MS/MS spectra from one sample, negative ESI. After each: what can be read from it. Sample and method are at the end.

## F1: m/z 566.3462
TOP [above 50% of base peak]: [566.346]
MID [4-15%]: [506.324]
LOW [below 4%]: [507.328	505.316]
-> Ion formula probably C27H53NO9P-.
Assigned peaks: 506.324 C25H49NO7P-; 566.346 C27H53NO9P- (precursor)

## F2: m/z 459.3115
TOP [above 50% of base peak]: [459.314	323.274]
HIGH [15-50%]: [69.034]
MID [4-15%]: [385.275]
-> Ion formula probably C28H43O5-.
Assigned peaks: 69.034 C4H5O-; 323.274 C24H35-; 385.275 C25H37O3-; 459.314 C28H43O5- (precursor)

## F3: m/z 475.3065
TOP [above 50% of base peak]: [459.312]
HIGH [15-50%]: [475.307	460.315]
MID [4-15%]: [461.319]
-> Ion formula C28H43O6-; adduct and structure open. This scan alone may not settle the call.

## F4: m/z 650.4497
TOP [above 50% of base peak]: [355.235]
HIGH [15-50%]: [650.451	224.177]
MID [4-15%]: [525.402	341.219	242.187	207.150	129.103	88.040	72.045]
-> Likely formula C34H61N5O7 ([M-H]-, ion C34H60N5O7-). This ion alone may not settle the call.
Assigned peaks: 72.045 C3H6NO-; 88.040 C3H6NO2-; 129.103 C6H13N2O-; 207.150 C12H19N2O-; 224.177 C12H22N3O-; 242.187 C12H24N3O2-; 341.219 C16H29N4O4-; 355.235 C17H31N4O4-; 525.402 C28H53N4O5-; 650.451 C34H60N5O7- (precursor)

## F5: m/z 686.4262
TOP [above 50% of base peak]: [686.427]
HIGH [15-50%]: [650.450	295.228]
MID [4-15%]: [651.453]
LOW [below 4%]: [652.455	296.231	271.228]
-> Likely formula C34H61N5O7 ([M+Cl]-, ion C34H61ClN5O7-). This scan alone may not settle the call.
Assigned peaks: 271.228 C16H31O3-; 650.450 C34H60N5O7-; 686.427 C34H61ClN5O7- (precursor)

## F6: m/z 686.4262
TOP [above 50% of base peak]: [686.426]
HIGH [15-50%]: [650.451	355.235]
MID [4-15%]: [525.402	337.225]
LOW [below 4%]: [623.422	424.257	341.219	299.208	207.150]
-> Likely formula C34H61N5O7 ([M+Cl]-, ion C34H61ClN5O7-). Class: Peptidomimetics.
Assigned peaks: 207.150 C12H19N2O-; 299.208 C14H27N4O3-; 337.225 C17H29N4O3-; 341.219 C16H29N4O4-; 355.235 C17H31N4O4-; 424.257 C20H34N5O5-; 525.402 C28H53N4O5-; 650.451 C34H60N5O7-; 686.426 C34H61ClN5O7- (precursor)

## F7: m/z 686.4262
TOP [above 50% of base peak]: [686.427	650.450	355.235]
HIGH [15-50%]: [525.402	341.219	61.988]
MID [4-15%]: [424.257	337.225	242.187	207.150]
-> Ion formula probably C34H61ClN5O7-. Class: Peptidomimetics.
Assigned peaks: 207.150 C12H19N2O-; 242.187 C12H24N3O2-; 337.225 C17H29N4O3-; 341.219 C16H29N4O4-; 355.235 C17H31N4O4-; 424.257 C20H34N5O5-; 525.402 C28H53N4O5-; 650.450 C34H60N5O7-; 686.427 C34H61ClN5O7- (precursor)

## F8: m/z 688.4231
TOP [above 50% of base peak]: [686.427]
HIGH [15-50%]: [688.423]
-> Likely formula C34H61N5O7 ([M+Cl]-, ion C34H61ClN5O7-). The selected precursor is its M+2 isotope peak.
